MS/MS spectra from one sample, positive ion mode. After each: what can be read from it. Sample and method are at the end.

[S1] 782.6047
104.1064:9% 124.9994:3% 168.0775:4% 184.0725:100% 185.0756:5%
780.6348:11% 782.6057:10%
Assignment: Ion formula probably C45H85NO7P+. Estimated probability 0.85. Retention 17.6 min.
Fragment ions: 104.1064 = C5H14NO+; 168.0775 = C5H15NO3P+; 184.0725 = C5H15NO4P+; 782.6057 = C45H85NO7P+ (precursor)

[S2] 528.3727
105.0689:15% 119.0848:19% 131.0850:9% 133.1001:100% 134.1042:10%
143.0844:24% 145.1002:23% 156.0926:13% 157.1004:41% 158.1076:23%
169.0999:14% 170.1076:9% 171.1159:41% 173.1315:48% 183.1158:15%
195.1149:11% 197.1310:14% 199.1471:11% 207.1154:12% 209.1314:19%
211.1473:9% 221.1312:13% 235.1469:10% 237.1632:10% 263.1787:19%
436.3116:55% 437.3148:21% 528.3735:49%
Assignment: Small ions: 157.1004 C12H13+, 131.0850 C10H11+, 119.0848 C9H11+. Retention 19.3 min.

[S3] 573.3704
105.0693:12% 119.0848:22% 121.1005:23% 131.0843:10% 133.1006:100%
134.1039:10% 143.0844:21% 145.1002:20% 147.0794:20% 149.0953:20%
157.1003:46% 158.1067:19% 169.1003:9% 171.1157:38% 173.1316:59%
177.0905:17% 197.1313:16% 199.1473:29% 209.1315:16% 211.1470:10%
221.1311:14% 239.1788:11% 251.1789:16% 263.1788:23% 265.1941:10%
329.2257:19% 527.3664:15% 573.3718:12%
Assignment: Ion formula probably C41H49O2+. Estimated probability 0.56. Retention 19.3 min.
Fragment ions: 105.0693 = C8H9+; 119.0848 = C9H11+; 121.1005 = C9H13+; 133.1006 = C10H13+; 145.1002 = C11H13+; 147.0794 = C10H11O+; 149.0953 = C10H13O+; 157.1003 = C12H13+; 169.1003 = C13H13+; 173.1316 = C13H17+; 177.0905 = C11H13O2+; 199.1473 = C15H19+; 209.1315 = C16H17+; 239.1788 = C18H23+; 251.1789 = C19H23+; 263.1788 = C20H23+; 265.1941 = C20H25+; 329.2257 = C25H29+; 527.3664 = C40H47+; 573.3718 = C41H49O2+ (precursor)

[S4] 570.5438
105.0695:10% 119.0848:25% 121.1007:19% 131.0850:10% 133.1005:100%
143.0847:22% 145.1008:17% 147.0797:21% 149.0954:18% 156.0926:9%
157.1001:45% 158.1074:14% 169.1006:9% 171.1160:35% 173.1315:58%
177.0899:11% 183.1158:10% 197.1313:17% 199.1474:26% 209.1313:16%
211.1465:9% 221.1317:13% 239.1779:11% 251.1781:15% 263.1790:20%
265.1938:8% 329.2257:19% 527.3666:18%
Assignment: Small ions: 171.1160 C13H15+, 169.1006 C13H13+, 145.1008 C11H13+, 143.0847 C11H11+, 133.1005 C10H13+, 131.0850 C10H11+, 121.1007 C9H13+, 119.0848 C9H11+, 105.0695 C8H9+. Retention 19.5 min.

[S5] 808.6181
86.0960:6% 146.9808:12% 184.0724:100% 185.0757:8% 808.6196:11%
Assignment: Ion formula probably C47H87NO7P+. Retention 21.6 min.
Fragment ions: 86.0960 = C5H12N+; 184.0724 = C5H15NO4P+; 808.6196 = C47H87NO7P+ (precursor)

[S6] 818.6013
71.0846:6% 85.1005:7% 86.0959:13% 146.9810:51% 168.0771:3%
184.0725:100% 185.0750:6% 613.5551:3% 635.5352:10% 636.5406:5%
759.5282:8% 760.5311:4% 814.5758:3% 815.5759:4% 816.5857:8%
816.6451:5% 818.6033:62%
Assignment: Ion C48H85NO7P+, likely [M+H]+ of C48H84NO7P; structure open. Class: Glycerophospholipids. A better scan would help confirm this. Estimated probability 0.83. Retention 21.7 min.
Fragment ions: 71.0846 = C5H11+; 85.1005 = C6H13+; 86.0959 = C5H12N+; 184.0725 = C5H15NO4P+; 635.5352 = C36H76O6P+; 818.6033 = C48H85NO7P+ (precursor)

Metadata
Species: Mycale (sponge)
Sample metadata: method: C18 reversed phase, positive ESI, Bruker ImpactII Qq-TOF; extract: dichloromethane-methanol (1:1); setting: Solomon Islands; material: frozen sponge tissue
Title: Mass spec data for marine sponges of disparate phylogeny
Tags: Marine sponge, Natural products
Repository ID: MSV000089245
